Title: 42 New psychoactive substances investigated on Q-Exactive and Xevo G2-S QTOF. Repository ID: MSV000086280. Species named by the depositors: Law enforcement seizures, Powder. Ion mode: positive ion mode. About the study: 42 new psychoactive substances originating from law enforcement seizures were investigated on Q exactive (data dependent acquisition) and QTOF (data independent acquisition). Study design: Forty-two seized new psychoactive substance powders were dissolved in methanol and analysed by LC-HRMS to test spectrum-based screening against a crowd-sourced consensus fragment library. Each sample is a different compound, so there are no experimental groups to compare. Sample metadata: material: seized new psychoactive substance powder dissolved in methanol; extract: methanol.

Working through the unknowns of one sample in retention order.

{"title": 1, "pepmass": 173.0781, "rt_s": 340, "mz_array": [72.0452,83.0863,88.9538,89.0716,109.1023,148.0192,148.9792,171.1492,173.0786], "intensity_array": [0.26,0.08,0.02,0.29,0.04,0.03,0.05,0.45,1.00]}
No formula scored well. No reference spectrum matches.

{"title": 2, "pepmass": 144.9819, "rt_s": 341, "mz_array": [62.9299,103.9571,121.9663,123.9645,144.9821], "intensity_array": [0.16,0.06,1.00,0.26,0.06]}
Reads as inorganic or metal-containing ion.

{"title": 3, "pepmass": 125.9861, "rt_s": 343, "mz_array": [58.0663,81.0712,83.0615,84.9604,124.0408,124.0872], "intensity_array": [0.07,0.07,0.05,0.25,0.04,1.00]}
No formula scored well. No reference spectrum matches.

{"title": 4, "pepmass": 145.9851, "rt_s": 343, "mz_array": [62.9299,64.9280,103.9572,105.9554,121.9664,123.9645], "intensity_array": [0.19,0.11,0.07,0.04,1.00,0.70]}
Reads as inorganic or metal-containing ion.

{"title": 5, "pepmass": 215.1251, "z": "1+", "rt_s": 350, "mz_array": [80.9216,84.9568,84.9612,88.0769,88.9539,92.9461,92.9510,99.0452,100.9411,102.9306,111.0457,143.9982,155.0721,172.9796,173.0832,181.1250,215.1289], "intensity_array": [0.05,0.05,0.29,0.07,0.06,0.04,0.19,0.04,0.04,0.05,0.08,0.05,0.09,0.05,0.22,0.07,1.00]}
No formula scored well. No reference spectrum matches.

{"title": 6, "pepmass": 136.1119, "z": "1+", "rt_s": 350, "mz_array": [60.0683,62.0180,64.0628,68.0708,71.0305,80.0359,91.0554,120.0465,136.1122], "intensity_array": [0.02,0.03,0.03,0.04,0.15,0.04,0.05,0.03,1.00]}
Composition C9H14N+; not identified further.

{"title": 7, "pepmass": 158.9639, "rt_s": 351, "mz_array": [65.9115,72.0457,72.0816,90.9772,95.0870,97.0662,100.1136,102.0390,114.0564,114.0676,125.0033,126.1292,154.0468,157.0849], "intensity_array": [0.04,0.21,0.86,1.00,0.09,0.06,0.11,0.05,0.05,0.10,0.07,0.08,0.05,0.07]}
No formula scored well. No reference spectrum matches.

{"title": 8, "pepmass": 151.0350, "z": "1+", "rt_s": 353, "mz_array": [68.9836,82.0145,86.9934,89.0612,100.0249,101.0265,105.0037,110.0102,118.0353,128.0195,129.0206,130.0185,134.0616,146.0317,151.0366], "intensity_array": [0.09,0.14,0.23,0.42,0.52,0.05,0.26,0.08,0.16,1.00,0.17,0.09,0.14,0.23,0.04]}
Likely magnesium adduct ion: MgC5H7N2O2+.

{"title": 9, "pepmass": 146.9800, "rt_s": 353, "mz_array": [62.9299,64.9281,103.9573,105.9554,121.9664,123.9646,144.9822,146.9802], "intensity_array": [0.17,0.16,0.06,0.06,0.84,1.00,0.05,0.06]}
Reads as inorganic or metal-containing ion.

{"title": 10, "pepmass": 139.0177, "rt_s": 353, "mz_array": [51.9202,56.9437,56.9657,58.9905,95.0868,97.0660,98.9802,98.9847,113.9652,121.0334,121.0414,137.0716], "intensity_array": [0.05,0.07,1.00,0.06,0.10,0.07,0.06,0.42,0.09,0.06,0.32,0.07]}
Likely calcium adduct ion: CaC4H7N2O+. A better scan would help confirm this.

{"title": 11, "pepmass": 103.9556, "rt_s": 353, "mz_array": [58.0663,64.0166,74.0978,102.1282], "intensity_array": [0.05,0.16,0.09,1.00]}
No formula scored well. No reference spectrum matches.

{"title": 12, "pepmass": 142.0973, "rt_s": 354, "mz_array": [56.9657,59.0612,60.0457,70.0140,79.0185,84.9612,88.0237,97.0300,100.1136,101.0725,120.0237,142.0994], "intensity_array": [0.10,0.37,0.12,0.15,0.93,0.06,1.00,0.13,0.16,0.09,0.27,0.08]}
Ion C6H12N3O+, likely [M+H]+ of C6H11N3O; structure open. Some main peaks are unassigned, so the spectrum may be mixed.

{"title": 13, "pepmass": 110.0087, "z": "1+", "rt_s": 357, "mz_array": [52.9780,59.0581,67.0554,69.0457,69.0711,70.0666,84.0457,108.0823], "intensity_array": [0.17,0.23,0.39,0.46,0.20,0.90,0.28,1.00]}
No formula scored well. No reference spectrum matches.

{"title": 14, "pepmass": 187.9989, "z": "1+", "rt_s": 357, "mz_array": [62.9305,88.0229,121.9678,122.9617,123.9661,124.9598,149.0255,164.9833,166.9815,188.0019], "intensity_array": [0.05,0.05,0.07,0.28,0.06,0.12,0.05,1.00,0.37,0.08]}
Reads as inorganic or metal-containing ion.

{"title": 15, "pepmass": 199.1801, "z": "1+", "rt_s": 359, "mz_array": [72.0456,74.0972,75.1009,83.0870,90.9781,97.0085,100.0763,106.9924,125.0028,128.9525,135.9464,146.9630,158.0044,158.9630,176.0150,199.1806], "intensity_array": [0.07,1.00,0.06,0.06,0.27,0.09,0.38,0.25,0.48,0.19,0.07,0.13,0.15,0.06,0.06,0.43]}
Ion C11H23N2O+, likely [M+H]+ of C11H22N2O; structure open.

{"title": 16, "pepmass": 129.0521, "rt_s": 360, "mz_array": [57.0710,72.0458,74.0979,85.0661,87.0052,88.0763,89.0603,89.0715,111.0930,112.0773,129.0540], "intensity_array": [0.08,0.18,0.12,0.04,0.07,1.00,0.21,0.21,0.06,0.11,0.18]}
By mass alone: 89.0603 C4H9O2+, 57.0710 C4H9+. Commonly read as 89.0603 (polyethylene glycol unit), though other structures fit. No formula scored well. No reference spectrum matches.

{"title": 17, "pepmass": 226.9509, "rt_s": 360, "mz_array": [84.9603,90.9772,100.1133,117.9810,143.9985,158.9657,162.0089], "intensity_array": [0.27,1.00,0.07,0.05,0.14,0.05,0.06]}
Reads as inorganic or metal-containing ion.

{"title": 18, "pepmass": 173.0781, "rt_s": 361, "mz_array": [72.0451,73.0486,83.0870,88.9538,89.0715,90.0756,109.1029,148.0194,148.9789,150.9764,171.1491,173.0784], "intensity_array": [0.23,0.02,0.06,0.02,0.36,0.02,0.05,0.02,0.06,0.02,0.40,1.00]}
No formula scored well. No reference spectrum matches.

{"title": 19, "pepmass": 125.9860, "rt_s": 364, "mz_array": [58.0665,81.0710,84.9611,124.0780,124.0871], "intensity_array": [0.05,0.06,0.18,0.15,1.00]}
No formula scored well. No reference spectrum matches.
